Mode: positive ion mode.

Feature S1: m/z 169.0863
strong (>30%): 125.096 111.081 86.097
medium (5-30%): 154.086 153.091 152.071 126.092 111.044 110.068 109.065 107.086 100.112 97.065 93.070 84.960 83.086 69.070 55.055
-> Losses from the precursor: CO2 to 125.096, C2H4O2 to 109.065, C3H2O3 to 83.086. By mass alone: 125.096 C8H13O+, 111.081 C7H11O+, 111.044 C6H7O2+, 109.065 C7H9O+, 107.086 C8H11+, 97.065 C6H9O+, 93.070 C7H9+, 83.086 C6H11+, 69.070 C5H9+, 55.055 C4H7+. It comes off at 1.3 min.

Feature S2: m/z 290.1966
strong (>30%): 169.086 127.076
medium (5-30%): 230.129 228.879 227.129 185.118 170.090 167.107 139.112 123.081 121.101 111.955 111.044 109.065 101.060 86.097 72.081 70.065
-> Ion formula probably C14H28NO5+. It comes off at 1.4 min.
Peaks: 101.060: C5H9O2+; 109.065: C7H9O+; 111.044: C6H7O2+; 121.101: C9H13+; 127.076: C7H11O2+; 139.112: C9H15O+; 185.118: C10H17O3+; 227.129: C12H19O4+ (C2H9NO lost)

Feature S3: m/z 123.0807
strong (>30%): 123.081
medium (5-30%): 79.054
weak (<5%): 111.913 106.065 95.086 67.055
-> Likely formula C8H10O ([M+H]+, ion C8H11O+). It comes off at 1.6 min.
Peaks: 67.055: C5H7+ (C3H4O lost); 79.054: C6H7+ (C2H4O lost); 95.086: C7H11+ (CO lost)

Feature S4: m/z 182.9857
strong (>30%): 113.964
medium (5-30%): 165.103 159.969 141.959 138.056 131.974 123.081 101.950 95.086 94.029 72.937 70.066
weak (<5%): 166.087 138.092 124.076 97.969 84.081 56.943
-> Reads as iron adduct ion (FeC5H7N2O2+). It comes off at 1.3 min.

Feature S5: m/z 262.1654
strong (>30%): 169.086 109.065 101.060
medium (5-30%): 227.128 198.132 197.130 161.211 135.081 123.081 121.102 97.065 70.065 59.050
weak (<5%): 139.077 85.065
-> Ion formula probably C12H24NO5+. It comes off at 1.5 min.
Peaks: 59.050: C3H7O+; 85.065: C5H9O+; 97.065: C6H9O+; 101.060: C5H9O2+; 109.065: C7H9O+; 121.102: C9H13+; 135.081: C9H11O+; 139.077: C8H11O2+; 169.086: C9H13O3+ (C3H11NO2 lost); 227.128: C12H19O4+ (H2O + NH3 lost)

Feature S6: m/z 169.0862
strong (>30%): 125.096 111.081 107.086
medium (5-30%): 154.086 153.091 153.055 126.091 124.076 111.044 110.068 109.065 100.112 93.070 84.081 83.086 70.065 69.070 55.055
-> Losses from the precursor: CO2 to 125.096, C3H2O3 to 83.086. By mass alone: 153.055 C8H9O3+, 125.096 C8H13O+, 124.076 C7H10NO+, 111.081 C7H11O+, 111.044 C6H7O2+, 107.086 C8H11+, 93.070 C7H9+, 83.086 C6H11+, 69.070 C5H9+, 55.055 C4H7+. It comes off at 1.5 min.

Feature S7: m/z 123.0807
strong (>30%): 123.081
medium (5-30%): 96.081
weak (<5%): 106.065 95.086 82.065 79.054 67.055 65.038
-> Likely formula C8H10O ([M+H]+, ion C8H11O+). It comes off at 1.2 min.

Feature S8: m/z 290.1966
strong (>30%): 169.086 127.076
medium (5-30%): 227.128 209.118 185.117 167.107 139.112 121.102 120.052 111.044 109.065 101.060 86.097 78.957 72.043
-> Ion formula probably C14H28NO5+. It comes off at 1.5 min.
Peaks: 101.060: C5H9O2+; 109.065: C7H9O+; 111.044: C6H7O2+; 121.102: C9H13+; 127.076: C7H11O2+; 139.112: C9H15O+; 185.117: C10H17O3+; 209.118: C12H17O3+ (C2H11NO2 lost); 227.128: C12H19O4+ (C2H9NO lost)

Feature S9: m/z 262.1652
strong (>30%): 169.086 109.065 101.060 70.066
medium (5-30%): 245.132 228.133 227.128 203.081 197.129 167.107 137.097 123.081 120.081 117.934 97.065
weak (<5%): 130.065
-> Ion formula probably C12H24NO5+. It comes off at 1.3 min.
Peaks: 97.065: C6H9O+; 101.060: C5H9O2+; 109.065: C7H9O+; 137.097: C9H13O+; 167.107: C10H15O2+ (C2H9NO3 lost); 169.086: C9H13O3+ (C3H11NO2 lost); 227.128: C12H19O4+ (H2O + NH3 lost)

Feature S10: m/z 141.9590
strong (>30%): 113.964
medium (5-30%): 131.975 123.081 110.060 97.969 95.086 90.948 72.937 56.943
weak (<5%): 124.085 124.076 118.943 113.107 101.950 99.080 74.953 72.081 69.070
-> Reads as iron adduct ion (FeC3H4NO2+). It comes off at 1.3 min.

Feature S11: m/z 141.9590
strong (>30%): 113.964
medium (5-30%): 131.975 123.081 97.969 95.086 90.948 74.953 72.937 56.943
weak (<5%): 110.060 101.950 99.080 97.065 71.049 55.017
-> Reads as iron adduct ion (FeC3H4NO2+). It comes off at 1.5 min.

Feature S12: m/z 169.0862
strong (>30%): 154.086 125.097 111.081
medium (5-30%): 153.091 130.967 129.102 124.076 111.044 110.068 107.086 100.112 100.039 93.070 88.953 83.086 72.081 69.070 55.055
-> Losses from the precursor: CO2 to 125.097, C3H2O3 to 83.086. By mass alone: 125.097 C8H13O+, 124.076 C7H10NO+, 111.081 C7H11O+, 111.044 C6H7O2+, 107.086 C8H11+, 100.039 C4H6NO2+, 93.070 C7H9+, 83.086 C6H11+, 69.070 C5H9+, 55.055 C4H7+. It comes off at 1.6 min.

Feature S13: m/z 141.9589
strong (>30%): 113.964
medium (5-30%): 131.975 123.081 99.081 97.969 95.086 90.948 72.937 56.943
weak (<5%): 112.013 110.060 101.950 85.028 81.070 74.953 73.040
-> Reads as iron adduct ion (FeC3H4NO2+). It comes off at 1.4 min.

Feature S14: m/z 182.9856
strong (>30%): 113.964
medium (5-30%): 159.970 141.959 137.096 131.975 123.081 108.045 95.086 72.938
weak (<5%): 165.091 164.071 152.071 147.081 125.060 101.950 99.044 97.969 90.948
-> Reads as iron adduct ion (FeC5H7N2O2+). It comes off at 1.5 min.

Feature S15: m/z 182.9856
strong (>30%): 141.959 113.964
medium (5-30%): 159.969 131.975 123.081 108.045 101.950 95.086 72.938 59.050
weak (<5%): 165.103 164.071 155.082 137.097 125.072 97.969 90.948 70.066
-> Reads as iron adduct ion (FeC5H7N2O2+). It comes off at 1.4 min.

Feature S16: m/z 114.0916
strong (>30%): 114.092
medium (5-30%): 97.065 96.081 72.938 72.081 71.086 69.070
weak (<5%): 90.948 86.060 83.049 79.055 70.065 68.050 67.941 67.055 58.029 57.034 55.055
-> Likely formula C6H11NO ([M+H]+, ion C6H12NO+). It comes off at 1.4 min.
Peaks: 55.055: C4H7+ (C2H5NO lost); 57.034: C3H5O+ (C3H7N lost); 58.029: C2H4NO+ (C4H8 lost); 67.055: C5H7+ (CH5NO lost); 68.050: C4H6N+ (C2H6O lost); 69.070: C5H9+ (CH3NO lost); 70.065: C4H8N+ (C2H4O lost); 71.086: C5H11+ (HNCO lost); 72.081: C4H10N+ (C2H2O lost); 79.055: C6H7+ (H2O + NH3 lost); 83.049: C5H7O+ (CH5N lost); 86.060: C4H8NO+ (C2H4 lost); 96.081: C6H10N+ (H2O lost); 97.065: C6H9O+ (NH3 lost); 114.092: C6H12NO+ precursor

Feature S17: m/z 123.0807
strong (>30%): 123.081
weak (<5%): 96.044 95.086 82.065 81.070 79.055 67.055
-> Likely formula C8H10O ([M+H]+, ion C8H11O+). It comes off at 1.4 min.
Peaks: 67.055: C5H7+ (C3H4O lost); 79.055: C6H7+ (C2H4O lost); 81.070: C6H9+ (C2H2O lost); 95.086: C7H11+ (CO lost)

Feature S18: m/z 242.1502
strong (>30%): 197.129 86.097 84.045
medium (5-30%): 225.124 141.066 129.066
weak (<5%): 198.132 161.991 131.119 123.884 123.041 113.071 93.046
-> Tentatively CC(C)CC1NC(=O)C(CCC(N)=O)NC1=O or a related isomer (C11H19N3O3, [M+H]+). Class: Carboxylic acids and derivatives. It comes off at 1.5 min.
Peaks: 84.045: C4H6NO+; 86.097: C5H12N+; 129.066: C5H9N2O2+; 141.066: C6H9N2O2+; 197.129: C10H17N2O2+ (CH3NO lost); 225.124: C11H17N2O3+ (NH3 lost)
Ranked candidates for C11H19N3O3 [M+H]+: 0.51 CC(C)CC1NC(=O)C(CCC(N)=O)NC1=O; 0.14 CC(C)CC(NC(=O)C1CCC(=O)N1)C(N)=O; 0.35 not listed

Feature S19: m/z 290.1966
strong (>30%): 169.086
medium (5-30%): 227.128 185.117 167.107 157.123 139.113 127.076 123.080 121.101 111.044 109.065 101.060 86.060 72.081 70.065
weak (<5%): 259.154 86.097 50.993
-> Ion formula probably C14H28NO5+. It comes off at 1.3 min.
Peaks: 101.060: C5H9O2+; 109.065: C7H9O+; 111.044: C6H7O2+; 121.101: C9H13+; 127.076: C7H11O2+; 139.113: C9H15O+; 157.123: C9H17O2+; 185.117: C10H17O3+; 227.128: C12H19O4+ (C2H9NO lost); 259.154: C13H23O5+ (CH5N lost)

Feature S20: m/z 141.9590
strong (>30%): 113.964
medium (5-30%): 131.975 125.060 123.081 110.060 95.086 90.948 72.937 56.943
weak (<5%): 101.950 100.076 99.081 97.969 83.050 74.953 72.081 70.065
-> Reads as iron adduct ion (FeC3H4NO2+). It comes off at 1.3 min.

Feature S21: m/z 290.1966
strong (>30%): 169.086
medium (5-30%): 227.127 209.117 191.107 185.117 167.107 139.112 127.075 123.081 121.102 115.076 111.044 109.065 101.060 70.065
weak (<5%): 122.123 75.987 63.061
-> Ion formula probably C14H28NO5+. Much of the strong signal is not assigned to this ion. It comes off at 1.3 min.

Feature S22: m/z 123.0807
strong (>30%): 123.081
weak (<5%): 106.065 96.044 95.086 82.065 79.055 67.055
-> Ion formula C8H11O+; adduct and structure open. This scan alone may not settle the call. It comes off at 1.5 min.
Peaks: 67.055: C5H7+ (C3H4O lost); 79.055: C6H7+ (C2H4O lost); 95.086: C7H11+ (CO lost)
Ranked candidates for C8H10O [M+H]+: 0.05 4-methylidene-2-oxatricyclo[3.2.1.01,3]octane, C=C1C2CCC3(C2)OC13; 0.03 2-(2-methylcyclopent-2-en-1-ylidene)acetaldehyde, CC1=CCCC1=CC=O; 0.03 4-methylidenebicyclo[3.2.0]heptan-6-one, C=C1CCC2CC(=O)C12; 0.89 not listed

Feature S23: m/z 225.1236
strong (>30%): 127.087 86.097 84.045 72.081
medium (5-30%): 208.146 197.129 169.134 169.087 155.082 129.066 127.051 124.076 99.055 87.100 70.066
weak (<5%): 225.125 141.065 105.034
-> Likely formula C11H16N2O3 ([M+H]+, ion C11H17N2O3+). Class: Carboxylic acids and derivatives. It comes off at 1.5 min.
Peaks: 70.066: C4H8N+; 72.081: C4H10N+; 84.045: C4H6NO+; 86.097: C5H12N+; 99.055: C4H7N2O+; 105.034: C7H5O+; 124.076: C7H10NO+; 127.051: C5H7N2O2+ (C6H10O lost); 127.087: C6H11N2O+ (C5H6O2 lost); 129.066: C5H9N2O2+ (C6H8O lost); 141.065: C6H9N2O2+ (C5H8O lost); 155.082: C7H11N2O2+ (C4H6O lost); 169.087: C9H13O3+ (C2H4N2 lost); 169.134: C9H17N2O+ (C2O2 lost); 197.129: C10H17N2O2+ (CO lost); 225.125: C11H17N2O3+ precursor

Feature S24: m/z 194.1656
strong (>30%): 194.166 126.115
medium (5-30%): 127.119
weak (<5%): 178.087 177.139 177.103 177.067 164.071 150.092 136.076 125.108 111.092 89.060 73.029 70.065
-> Ion formula probably C11H20N3+. This ion alone may not settle the call. It comes off at 1.4 min.
Peaks: 111.092: C6H11N2+ (C5H9N lost); 125.108: C7H13N2+ (C4H7N lost); 194.166: C11H20N3+ precursor

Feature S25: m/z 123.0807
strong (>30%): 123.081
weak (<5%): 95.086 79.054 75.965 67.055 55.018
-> Likely formula C8H10O ([M+H]+, ion C8H11O+). It comes off at 1.4 min.
Peaks: 55.018: C3H3O+ (C5H8 lost); 67.055: C5H7+ (C3H4O lost); 79.054: C6H7+ (C2H4O lost); 95.086: C7H11+ (CO lost)
Ranked candidates for C8H10O [M+H]+: 0.05 2,3-dimethylhex-2-en-4-ynal, CC#CC(C)=C(C)C=O; 0.05 3-[(1R,2R)-2-ethenylcyclopropyl]prop-2-enal, C=CC1CC1C=CC=O; 0.04 5-methyl-2-prop-1-enylidene-3H-furan, CC=C=C1CC=C(C)O1; 0.03 3-cyclopent-3-en-1-ylprop-2-enal, O=CC=CC1CC=CC1; 0.83 not listed

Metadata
Sample origin: Homo sapiens
Instrument: Q Exactive
Sample: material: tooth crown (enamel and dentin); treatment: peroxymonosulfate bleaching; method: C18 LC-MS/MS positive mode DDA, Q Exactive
Project: phase 3 300 human teeth samples
MassIVE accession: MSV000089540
